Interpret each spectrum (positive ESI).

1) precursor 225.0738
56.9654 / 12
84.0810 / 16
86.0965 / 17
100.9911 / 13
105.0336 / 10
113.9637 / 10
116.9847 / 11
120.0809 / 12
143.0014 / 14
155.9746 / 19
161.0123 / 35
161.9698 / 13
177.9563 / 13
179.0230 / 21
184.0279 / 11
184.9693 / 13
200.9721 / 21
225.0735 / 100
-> Fragments with one fitting formula: 120.0809 C8H10N+. Retention 1.7 min.

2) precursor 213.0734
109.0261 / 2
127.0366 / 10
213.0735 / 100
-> Likely formula C8H14O5 ([M+Na]+, ion C8H14NaO5+). Confidence 0.82. Retention 1.7 min.
Peak assignments: 213.0735 C8H14NaO5+ (precursor); 127.0366 C4H8NaO3+ (loss of C4H6O2); 109.0261 C4H6NaO2+

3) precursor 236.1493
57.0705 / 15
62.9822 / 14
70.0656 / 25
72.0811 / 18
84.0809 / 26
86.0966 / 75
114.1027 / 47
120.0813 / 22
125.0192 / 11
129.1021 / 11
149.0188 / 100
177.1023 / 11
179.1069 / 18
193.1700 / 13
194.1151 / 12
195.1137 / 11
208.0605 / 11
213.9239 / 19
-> Fragments with one fitting formula: 120.0813 C8H10N+, 86.0966 C5H12N+, 84.0809 C5H10N+, 72.0811 C4H10N+, 70.0656 C4H8N+, 57.0705 C4H9+. Retention 1.7 min.

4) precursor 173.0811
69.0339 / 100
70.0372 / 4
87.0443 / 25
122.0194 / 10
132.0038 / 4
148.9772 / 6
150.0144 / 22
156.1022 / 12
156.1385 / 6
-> Best ion formula, uncertain: C8H13O4+. Confidence 0.57. Retention 1.7 min.
Peak assignments: 87.0443 C4H7O2+ (loss of C4H6O2); 69.0339 C4H5O+

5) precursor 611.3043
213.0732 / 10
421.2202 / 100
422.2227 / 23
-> [2M+Na]+ of C15H22N2O4; probably H-Tyr-Leu-OH, CC(C)CC(NC(=O)C(N)Cc1ccc(O)cc1)C(=O)O or a near isomer. Class: Carboxylic acids and derivatives. Another ion of the same compound would help confirm this. Confidence 0.80. Retention 1.7 min.

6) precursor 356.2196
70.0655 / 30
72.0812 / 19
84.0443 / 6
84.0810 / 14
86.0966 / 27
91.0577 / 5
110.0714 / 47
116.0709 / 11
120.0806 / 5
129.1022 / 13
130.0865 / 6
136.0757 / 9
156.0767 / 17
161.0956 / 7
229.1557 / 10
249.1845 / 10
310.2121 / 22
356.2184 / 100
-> Likely formula C17H29N3O5 ([M+H]+, ion C17H30N3O5+). A better scan would help confirm this. Confidence 0.70. Retention 1.7 min.
Peak assignments: 356.2184 C17H30N3O5+ (precursor); 310.2121 C16H28N3O3+ (loss of CH2O2); 249.1845 C16H25O2+; 229.1557 C11H21N2O3+; 161.0956 C11H13O+; 156.0767 C6H10N3O2+; 136.0757 C8H10NO+; 130.0865 C6H12NO2+; 129.1022 C6H13N2O+; 120.0806 C8H10N+; 116.0709 C5H10NO2+; 110.0714 C5H8N3+; 86.0966 C5H12N+; 84.0810 C5H10N+; 84.0443 C4H6NO+; 72.0812 C4H10N+; 70.0655 C4H8N+

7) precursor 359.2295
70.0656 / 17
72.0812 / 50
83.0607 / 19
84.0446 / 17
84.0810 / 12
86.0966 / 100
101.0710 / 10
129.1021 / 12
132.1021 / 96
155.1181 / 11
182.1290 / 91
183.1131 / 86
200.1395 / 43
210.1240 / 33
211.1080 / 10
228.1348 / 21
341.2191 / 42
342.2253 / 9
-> [M+H]+ of C16H30N4O5; a weak lead is Gln-Val-Leu, CC(C)CC(NC(=O)C(NC(=O)C(N)CCC(N)=O)C(C)C)C(=O)O or something close to it. Confidence 0.52. Retention 1.7 min.
Ranked candidates for C16H30N4O5 [M+H]+: Gln-Val-Leu, CC(C)CC(NC(=O)C(NC(=O)C(N)CCC(N)=O)C(C)C)C(=O)O (33%); Gln-Val-Ile, CCC(C)C(NC(=O)C(NC(=O)C(N)CCC(N)=O)C(C)C)C(=O)O (12%); other (55%)
Peak assignments: 341.2191 C16H29N4O4+ (loss of H2O); 228.1348 C10H18N3O3+; 211.1080 C10H15N2O3+; 210.1240 C10H16N3O2+; 200.1395 C9H18N3O2+; 183.1131 C9H15N2O2+; 182.1290 C9H16N3O+; 155.1181 C8H15N2O+; 132.1021 C6H14NO2+; 129.1021 C6H13N2O+; 101.0710 C4H9N2O+; 86.0966 C5H12N+; 84.0810 C5H10N+; 84.0446 C4H6NO+; 83.0607 C4H7N2+; 72.0812 C4H10N+; 70.0656 C4H8N+

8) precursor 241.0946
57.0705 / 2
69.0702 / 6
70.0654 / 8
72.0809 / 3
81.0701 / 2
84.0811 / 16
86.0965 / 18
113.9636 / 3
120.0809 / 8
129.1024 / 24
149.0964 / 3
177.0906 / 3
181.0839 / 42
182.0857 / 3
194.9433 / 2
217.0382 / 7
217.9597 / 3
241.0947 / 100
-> Best ion formula, uncertain: C12H14N2NaO2+. Another ion of the same compound would help confirm this. Retention 1.7 min.

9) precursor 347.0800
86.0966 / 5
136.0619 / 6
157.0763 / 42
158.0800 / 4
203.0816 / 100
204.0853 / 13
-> Formula candidates: C15H15N4O4S+ (score 0.14, explains 94%). Fragments with one fitting formula: 157.0763 C10H9N2+, 86.0966 C5H12N+. Retention 1.7 min.

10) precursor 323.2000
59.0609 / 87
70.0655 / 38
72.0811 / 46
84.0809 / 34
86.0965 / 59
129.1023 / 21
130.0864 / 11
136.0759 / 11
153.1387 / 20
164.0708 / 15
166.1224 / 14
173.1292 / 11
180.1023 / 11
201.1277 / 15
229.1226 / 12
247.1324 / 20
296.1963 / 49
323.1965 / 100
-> Fragments with one fitting formula: 153.1387 C9H17N2+, 86.0965 C5H12N+, 84.0809 C5H10N+, 72.0811 C4H10N+, 70.0655 C4H8N+, 59.0609 C2H7N2+. Retention 1.7 min.

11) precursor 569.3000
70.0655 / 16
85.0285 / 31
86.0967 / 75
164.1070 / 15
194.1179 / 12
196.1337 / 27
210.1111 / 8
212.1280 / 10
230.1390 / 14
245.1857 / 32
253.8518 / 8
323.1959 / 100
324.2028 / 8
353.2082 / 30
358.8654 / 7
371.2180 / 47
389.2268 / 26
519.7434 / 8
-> Fragments with one fitting formula: 86.0967 C5H12N+, 85.0285 C4H5O2+, 70.0655 C4H8N+. Retention 1.7 min.

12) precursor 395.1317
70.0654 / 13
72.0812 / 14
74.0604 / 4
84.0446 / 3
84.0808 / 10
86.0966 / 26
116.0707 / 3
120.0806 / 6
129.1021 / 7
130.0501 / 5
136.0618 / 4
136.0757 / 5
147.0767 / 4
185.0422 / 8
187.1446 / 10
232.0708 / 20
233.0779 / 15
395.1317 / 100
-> Neutral losses: C6H10O5 to 233.0779. Fragments with one fitting formula: 130.0501 C5H8NO3+, 120.0806 C8H10N+, 116.0707 C5H10NO2+, 86.0966 C5H12N+, 84.0808 C5H10N+, 84.0446 C4H6NO+, 74.0604 C3H8NO+, 72.0812 C4H10N+, 70.0654 C4H8N+. Retention 1.7 min.

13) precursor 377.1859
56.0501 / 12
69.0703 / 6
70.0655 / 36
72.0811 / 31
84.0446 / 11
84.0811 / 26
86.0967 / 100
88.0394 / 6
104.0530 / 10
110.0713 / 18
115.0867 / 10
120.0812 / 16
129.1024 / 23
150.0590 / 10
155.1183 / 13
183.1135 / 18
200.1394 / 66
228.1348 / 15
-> [M+H]+ of C15H28N4O5S; a weak lead is Ile-Asn-Met, CCC(C)C(N)C(=O)NC(CC(N)=O)C(=O)NC(CCSC)C(=O)O or something close to it. Confidence 0.52. Retention 1.7 min.
Peak assignments: 228.1348 C10H18N3O3+; 200.1394 C9H18N3O2+; 183.1135 C9H15N2O2+; 155.1183 C8H15N2O+; 150.0590 C5H12NO2S+; 129.1024 C6H13N2O+; 120.0812 C8H10N+; 115.0867 C5H11N2O+; 110.0713 C5H8N3+; 104.0530 C4H10NS+; 88.0394 C3H6NO2+; 86.0967 C5H12N+; 84.0811 C5H10N+; 84.0446 C4H6NO+; 72.0811 C4H10N+; 70.0655 C4H8N+; 69.0703 C5H9+; 56.0501 C3H6N+

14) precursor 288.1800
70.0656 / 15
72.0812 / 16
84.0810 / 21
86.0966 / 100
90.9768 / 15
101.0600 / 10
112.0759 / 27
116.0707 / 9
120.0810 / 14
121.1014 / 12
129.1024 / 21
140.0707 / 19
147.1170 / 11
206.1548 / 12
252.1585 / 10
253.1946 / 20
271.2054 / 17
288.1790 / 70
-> Likely formula C14H25NO5 ([M+H]+, ion C14H26NO5+). A better scan would help confirm this. Confidence 0.80. Retention 1.8 min.
Peak assignments: 288.1790 C14H26NO5+ (precursor); 252.1585 C14H22NO3+ (loss of 2 H2O); 206.1548 C13H20NO+ (loss of CH6O4); 147.1170 C11H15+; 140.0707 C7H10NO2+; 121.1014 C9H13+; 120.0810 C8H10N+; 116.0707 C5H10NO2+; 112.0759 C6H10NO+; 101.0600 C5H9O2+; 86.0966 C5H12N+; 84.0810 C5H10N+; 72.0812 C4H10N+; 70.0656 C4H8N+

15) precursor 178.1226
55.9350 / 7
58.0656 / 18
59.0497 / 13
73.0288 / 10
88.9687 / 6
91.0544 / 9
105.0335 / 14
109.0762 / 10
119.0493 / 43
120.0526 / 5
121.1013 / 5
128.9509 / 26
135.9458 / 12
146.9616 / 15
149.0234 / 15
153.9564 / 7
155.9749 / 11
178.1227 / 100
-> [M]+ of C11H16NO; best candidate, uncertain: trimethyl(phenacyl)azanium, C[N+](C)(C)CC(=O)c1ccccc1. Retention 1.8 min.

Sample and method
Sample origin: Rattus norvegicus
Acquired on: Q Exactive
Study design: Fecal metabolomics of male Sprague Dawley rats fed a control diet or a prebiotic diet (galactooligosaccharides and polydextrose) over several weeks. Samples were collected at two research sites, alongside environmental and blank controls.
Material: feces
Dataset: ONR RatStudy
Tags: Sleep Deprivation
MassIVE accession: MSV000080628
